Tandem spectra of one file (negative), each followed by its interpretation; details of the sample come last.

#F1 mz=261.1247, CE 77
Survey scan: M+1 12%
m/z 113.072 intensité 100.0 [C5H9N2O-]; m/z 132.170 intensité 44.2; m/z 147.046 intensité 42.6 [C9H7O2-]; m/z 261.124 intensité 79.0 [C14H17N2O3- (precursor)]
-> Best ion formula, uncertain: C14H17N2O3-. Retention 243 s.

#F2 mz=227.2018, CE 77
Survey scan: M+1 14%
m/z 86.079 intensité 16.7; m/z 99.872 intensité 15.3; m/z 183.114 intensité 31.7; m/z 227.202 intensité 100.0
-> Composition C14H27O2-; not identified further. Retention 241 s.

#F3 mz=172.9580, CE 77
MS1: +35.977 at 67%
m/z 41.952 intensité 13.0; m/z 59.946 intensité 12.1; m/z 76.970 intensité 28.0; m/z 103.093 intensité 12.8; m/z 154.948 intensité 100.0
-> Reads as inorganic or metal-containing ion. Retention 241 s.

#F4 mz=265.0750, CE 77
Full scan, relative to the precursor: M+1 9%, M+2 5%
m/z 59.014 intensité 100.0 [C2H3O2-]; m/z 85.030 intensité 7.4 [C4H5O2-]; m/z 96.960 intensité 12.1 [HO4S-]
-> Best ion formula, uncertain: C10H17O6S-. This scan alone may not settle the call. Retention 243 s.

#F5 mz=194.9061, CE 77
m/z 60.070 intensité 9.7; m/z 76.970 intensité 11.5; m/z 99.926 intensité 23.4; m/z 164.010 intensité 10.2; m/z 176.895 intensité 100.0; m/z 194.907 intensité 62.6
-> Reads as inorganic or metal-containing ion. Retention 242 s.

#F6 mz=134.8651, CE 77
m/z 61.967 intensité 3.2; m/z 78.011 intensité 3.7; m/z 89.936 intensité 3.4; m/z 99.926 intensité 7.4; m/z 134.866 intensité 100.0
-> Reads as inorganic or metal-containing ion. The spectrum may be mixed. Retention 241 s.

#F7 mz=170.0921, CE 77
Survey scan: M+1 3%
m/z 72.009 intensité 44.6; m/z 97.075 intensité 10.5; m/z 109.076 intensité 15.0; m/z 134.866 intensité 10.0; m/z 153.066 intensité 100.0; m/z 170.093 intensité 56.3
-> Neutral losses: NH3 to 153.066. No formula scored well. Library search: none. Retention 242 s.

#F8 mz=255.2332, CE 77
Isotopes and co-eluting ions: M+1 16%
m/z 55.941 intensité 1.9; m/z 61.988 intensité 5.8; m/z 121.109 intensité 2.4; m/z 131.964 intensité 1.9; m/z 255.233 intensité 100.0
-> Composition C16H31O2-; not identified further. Retention 242 s.

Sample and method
Source: Escherichia coli
Mass spectrometer: Thermo Orbitrap Exploris 240
Run details: dose: 4x MIC; material: bacterial cell pellet; strain: clinical isolate; time: 4 h
Data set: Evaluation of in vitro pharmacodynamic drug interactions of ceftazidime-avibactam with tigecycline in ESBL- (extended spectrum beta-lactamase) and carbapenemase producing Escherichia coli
